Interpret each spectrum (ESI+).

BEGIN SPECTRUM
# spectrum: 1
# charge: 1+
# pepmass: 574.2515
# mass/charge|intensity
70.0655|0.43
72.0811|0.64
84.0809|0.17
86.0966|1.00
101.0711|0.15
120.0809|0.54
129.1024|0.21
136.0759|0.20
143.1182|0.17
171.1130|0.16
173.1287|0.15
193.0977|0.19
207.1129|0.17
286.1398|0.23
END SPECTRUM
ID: Tentative composition C27H36N5O9+. Another ion of the same compound would help confirm this. It comes off at 158 s.
Peak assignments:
  286.1398: C12H20N3O5+
  207.1129: C11H15N2O2+
  193.0977: C10H13N2O2+
  173.1287: C8H17N2O2+
  171.1130: C8H15N2O2+
  143.1182: C7H15N2O+
  136.0759: C8H10NO+
  129.1024: C6H13N2O+
  120.0809: C8H10N+
  101.0711: C4H9N2O+
  86.0966: C5H12N+
  84.0809: C5H10N+
  72.0811: C4H10N+
  70.0655: C4H8N+

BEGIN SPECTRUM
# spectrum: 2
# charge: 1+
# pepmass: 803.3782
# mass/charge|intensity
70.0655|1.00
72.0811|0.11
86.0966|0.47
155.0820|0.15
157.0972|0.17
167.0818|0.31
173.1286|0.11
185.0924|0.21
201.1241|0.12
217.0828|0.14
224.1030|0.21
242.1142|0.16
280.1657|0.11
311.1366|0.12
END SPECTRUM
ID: Tentative composition C33H55N8O15+. Likely class: Polypeptides. It comes off at 159 s.
Peak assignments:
  280.1657: C14H22N3O3+
  224.1030: C10H14N3O3+
  201.1241: C9H17N2O3+
  185.0924: C8H13N2O3+
  173.1286: C8H17N2O2+
  167.0818: C8H11N2O2+
  157.0972: C7H13N2O2+
  155.0820: C7H11N2O2+
  86.0966: C5H12N+
  72.0811: C4H10N+
  70.0655: C4H8N+

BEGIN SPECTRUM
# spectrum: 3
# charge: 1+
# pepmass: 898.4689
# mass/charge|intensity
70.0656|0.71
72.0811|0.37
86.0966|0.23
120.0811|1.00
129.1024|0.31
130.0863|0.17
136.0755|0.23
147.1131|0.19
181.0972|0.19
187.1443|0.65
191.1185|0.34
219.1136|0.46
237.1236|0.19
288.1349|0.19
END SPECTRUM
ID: Tentative composition C43H64N9O12+. It comes off at 159 s.
Peak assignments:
  288.1349: C15H18N3O3+
  237.1236: C12H17N2O3+
  219.1136: C12H15N2O2+
  191.1185: C11H15N2O+
  187.1443: C9H19N2O2+
  181.0972: C9H13N2O2+
  147.1131: C6H15N2O2+
  136.0755: C8H10NO+
  130.0863: C6H12NO2+
  129.1024: C6H13N2O+
  120.0811: C8H10N+
  86.0966: C5H12N+
  72.0811: C4H10N+
  70.0656: C4H8N+

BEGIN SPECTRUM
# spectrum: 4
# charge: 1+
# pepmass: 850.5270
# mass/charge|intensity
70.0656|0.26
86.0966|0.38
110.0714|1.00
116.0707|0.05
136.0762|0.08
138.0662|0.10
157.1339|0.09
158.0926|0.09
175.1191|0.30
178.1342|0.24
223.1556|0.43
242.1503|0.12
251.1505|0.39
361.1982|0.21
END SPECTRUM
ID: Small ions: 158.0926 C6H12N3O2+, 157.1339 C8H17N2O+, 138.0662 C6H8N3O+, 136.0762 C8H10NO+, 110.0714 C5H8N3+, 86.0966 C5H12N+, 70.0656 C4H8N+. Often a marker: 110.0714 (histidine immonium), 86.0966 (leucine or isoleucine immonium), 70.0656 (proline immonium); isomers are possible. It comes off at 160 s.

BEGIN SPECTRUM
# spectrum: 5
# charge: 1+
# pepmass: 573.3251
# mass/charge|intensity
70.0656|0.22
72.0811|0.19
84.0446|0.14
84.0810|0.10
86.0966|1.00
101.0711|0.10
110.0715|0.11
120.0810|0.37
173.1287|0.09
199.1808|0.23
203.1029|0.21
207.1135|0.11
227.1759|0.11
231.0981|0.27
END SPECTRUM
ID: Tentative composition C25H45N6O9+. Another ion of the same compound would help confirm this. It comes off at 160 s.
Peak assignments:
  231.0981: C9H15N2O5+
  227.1759: C12H23N2O2+
  207.1135: C11H15N2O2+
  203.1029: C8H15N2O4+
  199.1808: C11H23N2O+
  173.1287: C8H17N2O2+
  120.0810: C8H10N+
  110.0715: C5H8N3+
  101.0711: C4H9N2O+
  86.0966: C5H12N+
  84.0810: C5H10N+
  84.0446: C4H6NO+
  72.0811: C4H10N+
  70.0656: C4H8N+

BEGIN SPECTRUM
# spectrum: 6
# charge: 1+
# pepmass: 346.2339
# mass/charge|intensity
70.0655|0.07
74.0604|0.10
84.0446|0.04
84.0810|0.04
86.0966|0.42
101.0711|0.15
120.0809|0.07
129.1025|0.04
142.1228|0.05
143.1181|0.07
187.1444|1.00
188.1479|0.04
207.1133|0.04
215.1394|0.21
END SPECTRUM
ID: [M+H]+ of C16H31N3O5; a weak lead is Thr-Leu-Ile, CCC(C)C(NC(=O)C(CC(C)C)NC(=O)C(N)C(C)O)C(=O)O or something close to it. It comes off at 160 s.
Peak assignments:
  215.1394: C10H19N2O3+ (C6H13NO2 lost)
  187.1444: C9H19N2O2+ (C7H13NO3 lost)
  143.1181: C7H15N2O+
  142.1228: C8H16NO+
  120.0809: C8H10N+
  101.0711: C4H9N2O+
  86.0966: C5H12N+
  74.0604: C3H8NO+
  70.0655: C4H8N+
Ranked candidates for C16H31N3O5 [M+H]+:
  Thr-Ile-Ile, CCC(C)C(NC(=O)C(NC(=O)C(N)C(C)O)C(C)CC)C(=O)O, p=0.13
  Thr-Ile-Leu, CCC(C)C(NC(=O)C(N)C(C)O)C(=O)NC(CC(C)C)C(=O)O, p=0.07
  Thr-Leu-Ile, CCC(C)C(NC(=O)C(CC(C)C)NC(=O)C(N)C(C)O)C(=O)O, p=0.05
  other, p=0.75

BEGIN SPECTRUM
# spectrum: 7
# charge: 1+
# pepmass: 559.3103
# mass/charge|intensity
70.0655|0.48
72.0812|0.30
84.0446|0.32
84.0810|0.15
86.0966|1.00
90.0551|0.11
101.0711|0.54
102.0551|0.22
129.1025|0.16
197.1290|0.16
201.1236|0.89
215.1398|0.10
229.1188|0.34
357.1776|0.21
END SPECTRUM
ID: Likely formula C24H42N6O9 ([M+H]+, ion C24H43N6O9+). It comes off at 161 s.
Peak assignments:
  357.1776: C15H25N4O6+
  229.1188: C10H17N2O4+
  215.1398: C10H19N2O3+
  201.1236: C9H17N2O3+
  197.1290: C10H17N2O2+
  129.1025: C6H13N2O+
  102.0551: C4H8NO2+
  101.0711: C4H9N2O+
  90.0551: C3H8NO2+
  86.0966: C5H12N+
  84.0810: C5H10N+
  84.0446: C4H6NO+
  72.0812: C4H10N+
  70.0655: C4H8N+
Ranked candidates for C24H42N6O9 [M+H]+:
  CC(C)CC(NC(=O)C(N)CC(=O)O)C(=O)NC(CCC(N)=O)C(=O)NC(CC(C)C)C(=O)NC(C)C(=O)O (in silico), p=0.10
  other, p=0.90

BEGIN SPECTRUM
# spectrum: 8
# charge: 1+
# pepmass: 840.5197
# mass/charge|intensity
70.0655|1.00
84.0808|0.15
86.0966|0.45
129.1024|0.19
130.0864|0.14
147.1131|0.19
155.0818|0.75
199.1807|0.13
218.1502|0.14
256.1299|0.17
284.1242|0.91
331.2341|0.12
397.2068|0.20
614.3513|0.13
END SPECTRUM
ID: Likely formula C39H69N9O11 ([M+H]+, ion C39H70N9O11+). It comes off at 162 s.
Peak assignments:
  614.3513: C27H48N7O9+
  397.2068: C17H33O10+
  331.2341: C15H31N4O4+
  284.1242: C12H18N3O5+
  256.1299: C11H18N3O4+
  218.1502: C9H20N3O3+
  199.1807: C11H23N2O+
  155.0818: C7H11N2O2+
  147.1131: C6H15N2O2+
  130.0864: C6H12NO2+
  129.1024: C6H13N2O+
  86.0966: C5H12N+
  84.0808: C5H10N+
  70.0655: C4H8N+

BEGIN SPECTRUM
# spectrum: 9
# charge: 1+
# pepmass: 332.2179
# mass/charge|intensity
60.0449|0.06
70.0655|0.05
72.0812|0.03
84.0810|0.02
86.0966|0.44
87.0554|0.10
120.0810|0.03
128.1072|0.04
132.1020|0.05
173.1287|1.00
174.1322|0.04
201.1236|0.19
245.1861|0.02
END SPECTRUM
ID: [M+H]+ of C15H29N3O5; a weak lead is Ser-Ile-Leu, CCC(C)C(NC(=O)C(N)CO)C(=O)NC(CC(C)C)C(=O)O or something close to it. Likely class: Carboxylic acids and derivatives. It comes off at 163 s.
Peak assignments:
  201.1236: C9H17N2O3+ (C6H13NO2 lost)
  173.1287: C8H17N2O2+ (C7H13NO3 lost)
  132.1020: C6H14NO2+
  87.0554: C3H7N2O+
  86.0966: C5H12N+
  70.0655: C4H8N+
  60.0449: C2H6NO+
Ranked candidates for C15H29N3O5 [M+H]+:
  Ser-Ile-Ile, CCC(C)C(NC(=O)C(NC(=O)C(N)CO)C(C)CC)C(=O)O, p=0.16
  Ser-Ile-Leu, CCC(C)C(NC(=O)C(N)CO)C(=O)NC(CC(C)C)C(=O)O, p=0.10
  Ser-Leu-Leu, CC(C)CC(NC(=O)C(CC(C)C)NC(=O)C(N)CO)C(=O)O, p=0.04
  Ser-Leu-Ile, CCC(C)C(NC(=O)C(CC(C)C)NC(=O)C(N)CO)C(=O)O, p=0.04
  other, p=0.66

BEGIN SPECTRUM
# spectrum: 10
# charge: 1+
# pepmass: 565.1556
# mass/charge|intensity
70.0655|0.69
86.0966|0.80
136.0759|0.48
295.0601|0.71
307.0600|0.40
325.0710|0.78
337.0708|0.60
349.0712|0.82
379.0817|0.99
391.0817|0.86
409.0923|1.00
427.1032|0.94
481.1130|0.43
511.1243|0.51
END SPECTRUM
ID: Losses from the precursor: 3 H2O to 511.1243. Small ions: 136.0759 C8H10NO+, 86.0966 C5H12N+, 70.0655 C4H8N+. Often a marker: 136.0759 (tyrosine immonium), 86.0966 (leucine or isoleucine immonium), 70.0655 (proline immonium); isomers are possible. It comes off at 163 s.

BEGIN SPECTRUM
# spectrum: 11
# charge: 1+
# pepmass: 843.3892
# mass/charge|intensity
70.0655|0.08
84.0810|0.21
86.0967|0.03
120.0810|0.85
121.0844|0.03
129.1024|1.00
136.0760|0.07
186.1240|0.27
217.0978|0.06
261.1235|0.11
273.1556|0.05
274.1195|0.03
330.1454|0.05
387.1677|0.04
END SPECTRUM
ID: Tentative composition C39H55N8O13+. Likely class: Polypeptides. It comes off at 164 s.
Peak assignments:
  330.1454: C17H20N3O4+
  273.1556: C11H21N4O4+
  261.1235: C14H17N2O3+
  217.0978: C12H13N2O2+
  186.1240: C8H16N3O2+
  136.0760: C8H10NO+
  129.1024: C6H13N2O+
  120.0810: C8H10N+
  84.0810: C5H10N+
  70.0655: C4H8N+

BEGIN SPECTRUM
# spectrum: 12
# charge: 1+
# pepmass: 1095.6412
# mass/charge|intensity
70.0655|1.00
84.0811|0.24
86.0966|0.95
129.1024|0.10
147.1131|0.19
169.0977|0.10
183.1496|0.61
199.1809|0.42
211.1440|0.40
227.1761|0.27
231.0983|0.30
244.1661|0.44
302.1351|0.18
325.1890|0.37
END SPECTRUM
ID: Likely formula C50H86N12O15 ([M+H]+, ion C50H87N12O15+). Likely class: Polypeptides. It comes off at 166 s.
Peak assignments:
  325.1890: C16H21N8+
  302.1351: C12H20N3O6+
  244.1661: C11H22N3O3+
  227.1761: C12H23N2O2+
  211.1440: C11H19N2O2+
  199.1809: C11H23N2O+
  183.1496: C10H19N2O+
  169.0977: C8H13N2O2+
  147.1131: C6H15N2O2+
  129.1024: C6H13N2O+
  86.0966: C5H12N+
  84.0811: C5H10N+
  70.0655: C4H8N+
Ranked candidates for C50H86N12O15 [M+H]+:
  CC(C)CC(N)C(=O)NC(CC(C)C)C(=O)NC(C(=O)NC(CCC(=O)O)C(=O)NC(C)C(=O)N1CCCC1C(=O)NC(CC(C)C)C(=O)NC(CC(N)=O)C(=O)N1CCCC1C(=O)NC(CCCCN)C(=O)O)C(C)O, p=0.18
  other, p=0.82

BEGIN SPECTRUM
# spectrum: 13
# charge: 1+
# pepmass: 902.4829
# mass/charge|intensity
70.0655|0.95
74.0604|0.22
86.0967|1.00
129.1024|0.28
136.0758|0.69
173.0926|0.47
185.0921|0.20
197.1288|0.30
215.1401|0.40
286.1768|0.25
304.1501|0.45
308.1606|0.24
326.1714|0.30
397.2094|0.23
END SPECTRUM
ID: Small ions: 173.0926 C7H13N2O3+, 136.0758 C8H10NO+, 129.1024 C6H13N2O+, 86.0967 C5H12N+, 74.0604 C3H8NO+, 70.0655 C4H8N+. Often a marker: 136.0758 (tyrosine immonium), 86.0967 (leucine or isoleucine immonium), 70.0655 (proline immonium); isomers are possible. It comes off at 167 s.

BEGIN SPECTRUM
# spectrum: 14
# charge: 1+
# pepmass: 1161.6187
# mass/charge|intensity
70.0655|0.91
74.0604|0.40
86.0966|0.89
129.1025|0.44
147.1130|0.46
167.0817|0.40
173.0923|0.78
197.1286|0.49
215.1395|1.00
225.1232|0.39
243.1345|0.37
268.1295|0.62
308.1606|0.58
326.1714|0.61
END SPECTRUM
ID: Tentative composition C50H89N12O17S+. It comes off at 167 s.
Peak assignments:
  225.1232: C11H17N2O3+
  215.1395: C10H19N2O3+
  173.0923: C7H13N2O3+
  147.1130: C6H15N2O2+
  129.1025: C6H13N2O+
  86.0966: C5H12N+
  74.0604: C3H8NO+
  70.0655: C4H8N+

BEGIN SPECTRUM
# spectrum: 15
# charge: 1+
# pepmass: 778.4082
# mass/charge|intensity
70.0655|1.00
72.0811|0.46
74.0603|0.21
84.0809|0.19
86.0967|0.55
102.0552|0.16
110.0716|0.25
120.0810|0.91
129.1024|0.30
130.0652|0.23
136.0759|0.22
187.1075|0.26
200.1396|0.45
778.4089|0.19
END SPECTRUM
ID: Tentative composition C35H56N9O11+. Another ion of the same compound would help confirm this. It comes off at 167 s.
Peak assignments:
  778.4089: precursor
  200.1396: C9H18N3O2+
  187.1075: C8H15N2O3+
  136.0759: C8H10NO+
  130.0652: C9H8N+
  129.1024: C6H13N2O+
  120.0810: C8H10N+
  110.0716: C5H8N3+
  102.0552: C4H8NO2+
  86.0967: C5H12N+
  84.0809: C5H10N+
  74.0603: C3H8NO+
  72.0811: C4H10N+
  70.0655: C4H8N+

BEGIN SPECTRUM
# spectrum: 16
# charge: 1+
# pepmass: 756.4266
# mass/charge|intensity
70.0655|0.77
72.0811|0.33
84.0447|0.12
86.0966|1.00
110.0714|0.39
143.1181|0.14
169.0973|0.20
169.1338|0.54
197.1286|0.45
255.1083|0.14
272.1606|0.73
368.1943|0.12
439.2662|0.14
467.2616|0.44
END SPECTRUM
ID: Small ions: 169.1338 C9H17N2O+, 169.0973 C8H13N2O2+, 143.1181 C7H15N2O+, 110.0714 C5H8N3+, 86.0966 C5H12N+, 84.0447 C4H6NO+, 72.0811 C4H10N+, 70.0655 C4H8N+. Often a marker: 110.0714 (histidine immonium), 86.0966 (leucine or isoleucine immonium), 70.0655 (proline immonium); isomers are possible. Candidate ion formulas, none certain: C37H62N3O13+ 0.10. It comes off at 168 s.

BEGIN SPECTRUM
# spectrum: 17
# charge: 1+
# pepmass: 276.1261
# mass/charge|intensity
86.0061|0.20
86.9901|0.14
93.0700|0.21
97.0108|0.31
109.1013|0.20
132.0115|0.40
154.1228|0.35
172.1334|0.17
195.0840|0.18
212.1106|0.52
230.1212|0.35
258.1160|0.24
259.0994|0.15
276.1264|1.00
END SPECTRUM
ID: [M+H]+ of C12H21NO4S; best candidate, uncertain: 2-(7-carboxyheptyl)-1,3-thiazolidine-4-carboxylic acid, O=C(O)CCCCCCCC1NC(C(=O)O)CS1. It comes off at 169 s.
Peak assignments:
  276.1264: precursor
  259.0994: C12H19O4S+ (NH3 lost)
  258.1160: C12H20NO3S+ (H2O lost)
  230.1212: C11H20NO2S+ (CH2O2 lost)
  212.1106: C11H18NOS+ (CH2O2 + H2O lost)
  195.0840: C11H15OS+ (CH7NO3 lost)
  172.1334: C9H18NO2+ (C3H4O2S lost)
  154.1228: C9H16NO+ (C3H6O3S lost)
  132.0115: C4H6NO2S+ (C8H16O2 lost)
  109.1013: C8H13+ (C4H9NO4S lost)
  97.0108: C5H5S+ (C7H17NO4 lost)
  93.0700: C7H9+ (C5H13NO4S lost)
  86.9901: C3H3OS+ (C9H19NO3 lost)
  86.0061: C3H4NS+ (C9H18O4 lost)
Ranked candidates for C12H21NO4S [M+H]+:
  2-(7-carboxyheptyl)-1,3-thiazolidine-4-carboxylic acid, O=C(O)CCCCCCCC1NC(C(=O)O)CS1, p=0.68
  other, p=0.32

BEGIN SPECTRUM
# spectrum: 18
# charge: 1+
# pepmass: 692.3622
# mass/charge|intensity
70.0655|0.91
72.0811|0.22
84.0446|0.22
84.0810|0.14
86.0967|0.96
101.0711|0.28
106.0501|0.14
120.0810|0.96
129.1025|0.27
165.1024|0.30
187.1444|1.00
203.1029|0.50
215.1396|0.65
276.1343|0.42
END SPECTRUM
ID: Likely formula C32H49N7O10 ([M+H]+, ion C32H50N7O10+). It comes off at 170 s.
Peak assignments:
  276.1343: C14H18N3O3+
  215.1396: C10H19N2O3+
  203.1029: C8H15N2O4+
  187.1444: C9H19N2O2+
  165.1024: C9H13N2O+
  129.1025: C6H13N2O+
  120.0810: C8H10N+
  106.0501: C3H8NO3+
  101.0711: C4H9N2O+
  86.0967: C5H12N+
  84.0810: C5H10N+
  84.0446: C4H6NO+
  72.0811: C4H10N+
  70.0655: C4H8N+
Ranked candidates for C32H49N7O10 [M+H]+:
  CC(C)CC(NC(=O)C(N)C(C)O)C(=O)NC(Cc1ccccc1)C(=O)NC(CCC(N)=O)C(=O)N1CCCC1C(=O)NC(CO)C(=O)O (in silico), p=0.08
  CCC(C)C(NC(=O)C(N)C(C)O)C(=O)NC(Cc1ccccc1)C(=O)NC(CCC(N)=O)C(=O)N1CCCC1C(=O)NC(CO)C(=O)O (in silico), p=0.04
  other, p=0.88

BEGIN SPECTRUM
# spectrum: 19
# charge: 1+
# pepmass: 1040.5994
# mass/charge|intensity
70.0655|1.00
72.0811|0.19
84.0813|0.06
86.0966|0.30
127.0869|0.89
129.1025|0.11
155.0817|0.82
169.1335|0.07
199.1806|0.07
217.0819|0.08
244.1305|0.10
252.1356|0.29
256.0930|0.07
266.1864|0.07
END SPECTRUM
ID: Small ions: 169.1335 C9H17N2O+, 155.0817 C7H11N2O2+, 129.1025 C6H13N2O+, 127.0869 C6H11N2O+, 86.0966 C5H12N+, 84.0813 C5H10N+, 72.0811 C4H10N+, 70.0655 C4H8N+. Often a marker: 86.0966 (leucine or isoleucine immonium), 70.0655 (proline immonium); isomers are possible. It comes off at 170 s.

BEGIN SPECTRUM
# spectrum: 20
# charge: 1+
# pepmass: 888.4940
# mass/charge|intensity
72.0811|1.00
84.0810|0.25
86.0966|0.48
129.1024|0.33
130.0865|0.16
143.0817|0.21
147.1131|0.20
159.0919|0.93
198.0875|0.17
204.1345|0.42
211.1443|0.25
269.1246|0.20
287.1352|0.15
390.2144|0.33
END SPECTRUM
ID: Tentative composition C41H66N11O11+. It comes off at 170 s.
Peak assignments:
  287.1352: C11H19N4O5+
  269.1246: C11H17N4O4+
  211.1443: C11H19N2O2+
  204.1345: C8H18N3O3+
  198.0875: C8H12N3O3+
  159.0919: C10H11N2+
  147.1131: C6H15N2O2+
  143.0817: C6H11N2O2+
  130.0865: C6H12NO2+
  129.1024: C6H13N2O+
  86.0966: C5H12N+
  84.0810: C5H10N+
  72.0811: C4H10N+

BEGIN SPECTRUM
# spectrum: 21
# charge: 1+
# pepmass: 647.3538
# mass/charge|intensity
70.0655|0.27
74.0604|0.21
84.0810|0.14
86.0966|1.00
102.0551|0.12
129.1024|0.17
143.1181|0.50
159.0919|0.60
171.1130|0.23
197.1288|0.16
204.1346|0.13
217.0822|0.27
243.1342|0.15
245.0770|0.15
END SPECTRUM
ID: Small ions: 171.1130 C8H15N2O2+, 159.0919 C10H11N2+, 143.1181 C7H15N2O+, 129.1024 C6H13N2O+, 102.0551 C4H8NO2+, 86.0966 C5H12N+, 84.0810 C5H10N+, 74.0604 C3H8NO+, 70.0655 C4H8N+. Often a marker: 159.0919 (tryptophan immonium), 86.0966 (leucine or isoleucine immonium), 70.0655 (proline immonium); isomers are possible. Candidate ion formulas, none certain: C34H51N2O10+ 0.41. It comes off at 171 s.

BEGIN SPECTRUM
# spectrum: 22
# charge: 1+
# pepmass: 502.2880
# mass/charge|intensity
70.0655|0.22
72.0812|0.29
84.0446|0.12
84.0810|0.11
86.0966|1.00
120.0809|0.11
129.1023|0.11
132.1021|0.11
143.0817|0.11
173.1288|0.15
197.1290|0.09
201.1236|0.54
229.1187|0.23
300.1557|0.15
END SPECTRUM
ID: Likely formula C22H39N5O8 ([M+H]+, ion C22H40N5O8+). It comes off at 172 s.
Peak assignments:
  300.1557: C13H22N3O5+
  229.1187: C10H17N2O4+
  201.1236: C9H17N2O3+
  197.1290: C10H17N2O2+
  173.1288: C8H17N2O2+
  143.0817: C6H11N2O2+
  132.1021: C6H14NO2+
  129.1023: C6H13N2O+
  120.0809: C8H10N+
  86.0966: C5H12N+
  84.0810: C5H10N+
  84.0446: C4H6NO+
  72.0812: C4H10N+
  70.0655: C4H8N+

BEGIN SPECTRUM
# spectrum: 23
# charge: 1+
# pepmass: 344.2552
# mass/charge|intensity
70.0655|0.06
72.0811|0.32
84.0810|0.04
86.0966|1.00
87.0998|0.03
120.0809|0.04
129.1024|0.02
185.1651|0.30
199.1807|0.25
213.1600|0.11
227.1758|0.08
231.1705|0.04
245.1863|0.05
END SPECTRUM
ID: [M+H]+ of C17H33N3O4; a weak lead is Val-Leu-Ile, CCC(C)C(NC(=O)C(CC(C)C)NC(=O)C(N)C(C)C)C(=O)O or something close to it. Likely class: Polypeptides. It comes off at 172 s.
Peak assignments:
  245.1863: C12H25N2O3+ (C5H9NO lost)
  227.1758: C12H23N2O2+ (C5H11NO2 lost)
  213.1600: C11H21N2O2+ (C6H13NO2 lost)
  199.1807: C11H23N2O+ (C6H11NO3 lost)
  185.1651: C10H21N2O+ (C7H13NO3 lost)
  86.0966: C5H12N+
  72.0811: C4H10N+
  70.0655: C4H8N+

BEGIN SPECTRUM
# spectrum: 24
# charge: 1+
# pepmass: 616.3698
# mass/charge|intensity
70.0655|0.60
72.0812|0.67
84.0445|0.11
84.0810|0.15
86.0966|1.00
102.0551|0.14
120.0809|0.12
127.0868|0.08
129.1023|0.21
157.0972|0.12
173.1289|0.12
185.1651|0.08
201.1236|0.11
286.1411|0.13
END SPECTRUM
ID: Small ions: 173.1289 C8H17N2O2+, 157.0972 C7H13N2O2+, 129.1023 C6H13N2O+, 127.0868 C6H11N2O+, 120.0809 C8H10N+, 102.0551 C4H8NO2+, 86.0966 C5H12N+, 84.0810 C5H10N+, 84.0445 C4H6NO+, 72.0812 C4H10N+, 70.0655 C4H8N+. Often a marker: 70.0655 (proline immonium); isomers are possible. Candidate ion formulas, none certain: C32H50N5O7+ 0.12. It comes off at 173 s.

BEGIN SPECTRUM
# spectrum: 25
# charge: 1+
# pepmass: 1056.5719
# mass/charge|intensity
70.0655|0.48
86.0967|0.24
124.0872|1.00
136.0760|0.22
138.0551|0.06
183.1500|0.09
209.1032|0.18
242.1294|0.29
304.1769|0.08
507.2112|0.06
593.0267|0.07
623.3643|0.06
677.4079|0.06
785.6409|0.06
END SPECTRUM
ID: Likely formula C25H37N5O7 ([2M+NH4]+, ion C50H78N11O14+). Another ion of the same compound would help confirm this. It comes off at 175 s.
Peak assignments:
  242.1294: C14H16N3O+
  183.1500: C10H19N2O+
  138.0551: C7H8NO2+
  136.0760: C8H10NO+
  124.0872: C6H10N3+
  86.0967: C5H12N+
  70.0655: C4H8N+

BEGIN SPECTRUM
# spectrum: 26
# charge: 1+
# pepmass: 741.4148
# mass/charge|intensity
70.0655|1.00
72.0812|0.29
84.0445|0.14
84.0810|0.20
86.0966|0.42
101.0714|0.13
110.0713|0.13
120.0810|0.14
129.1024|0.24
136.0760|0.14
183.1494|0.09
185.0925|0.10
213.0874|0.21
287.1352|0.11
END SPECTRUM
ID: Tentative composition C33H57N8O11+. This scan alone may not settle the call. It comes off at 176 s.
Peak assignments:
  287.1352: C11H19N4O5+
  213.0874: C9H13N2O4+
  185.0925: C8H13N2O3+
  183.1494: C10H19N2O+
  136.0760: C8H10NO+
  129.1024: C6H13N2O+
  120.0810: C8H10N+
  110.0713: C5H8N3+
  101.0714: C4H9N2O+
  86.0966: C5H12N+
  84.0810: C5H10N+
  84.0445: C4H6NO+
  72.0812: C4H10N+
  70.0655: C4H8N+

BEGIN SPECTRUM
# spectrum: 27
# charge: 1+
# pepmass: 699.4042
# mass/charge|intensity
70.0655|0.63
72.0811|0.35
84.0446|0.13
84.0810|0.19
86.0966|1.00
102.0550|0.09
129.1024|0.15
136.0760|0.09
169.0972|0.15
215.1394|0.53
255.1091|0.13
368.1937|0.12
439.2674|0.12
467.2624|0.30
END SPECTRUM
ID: Small ions: 169.0972 C8H13N2O2+, 136.0760 C8H10NO+, 129.1024 C6H13N2O+, 102.0550 C4H8NO2+, 86.0966 C5H12N+, 84.0810 C5H10N+, 84.0446 C4H6NO+, 72.0811 C4H10N+, 70.0655 C4H8N+. Often a marker: 86.0966 (leucine or isoleucine immonium), 84.0810 (lysine or pipecolate immonium), 70.0655 (proline immonium); isomers are possible. It comes off at 177 s.

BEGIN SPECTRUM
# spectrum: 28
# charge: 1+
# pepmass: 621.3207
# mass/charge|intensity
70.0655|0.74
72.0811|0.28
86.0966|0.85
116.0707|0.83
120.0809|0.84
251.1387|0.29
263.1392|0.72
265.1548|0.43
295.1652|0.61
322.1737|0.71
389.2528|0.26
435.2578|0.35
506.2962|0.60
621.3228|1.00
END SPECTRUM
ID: Likely formula C27H46N6O9 ([M+Na]+, ion C27H46N6NaO9+). This scan alone may not settle the call. It comes off at 177 s.
Peak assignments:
  621.3228: precursor
  506.2962: C23H41N5NaO6+ (C4H5NO3 lost)
  265.1548: C14H21N2O3+
  263.1392: C14H19N2O3+
  251.1387: C13H19N2O3+
  120.0809: C8H10N+
  116.0707: C5H10NO2+
  86.0966: C5H12N+
  72.0811: C4H10N+
  70.0655: C4H8N+

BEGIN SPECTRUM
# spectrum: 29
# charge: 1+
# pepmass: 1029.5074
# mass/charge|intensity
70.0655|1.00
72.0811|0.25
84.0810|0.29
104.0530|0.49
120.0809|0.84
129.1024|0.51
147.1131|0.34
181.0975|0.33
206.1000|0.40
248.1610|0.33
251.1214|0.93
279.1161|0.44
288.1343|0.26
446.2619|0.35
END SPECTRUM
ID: Tentative composition C48H73N10O13S+. It comes off at 177 s.
Peak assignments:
  248.1610: C10H22N3O4+
  147.1131: C6H15N2O2+
  129.1024: C6H13N2O+
  120.0809: C8H10N+
  104.0530: C4H10NS+
  84.0810: C5H10N+
  72.0811: C4H10N+
  70.0655: C4H8N+
Ranked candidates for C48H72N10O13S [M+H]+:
  CSCCC(N)C(=O)NC(Cc1ccccc1)C(=O)NC(C)C(=O)NC(CO)C(=O)NC(Cc1ccccc1)C(=O)N1CCCC1C(=O)NC(C(=O)NC(C(=O)NC(CCCCN)C(=O)O)C(C)O)C(C)O (in silico), p=0.12
  other, p=0.88

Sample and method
Source: Mus musculus
Instrument: Q Exactive
Material: ileum
Method: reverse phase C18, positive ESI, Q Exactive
Extract: methanol-water (1:1)
Dataset: ABX 3D Mouse Plates 1-16
Repository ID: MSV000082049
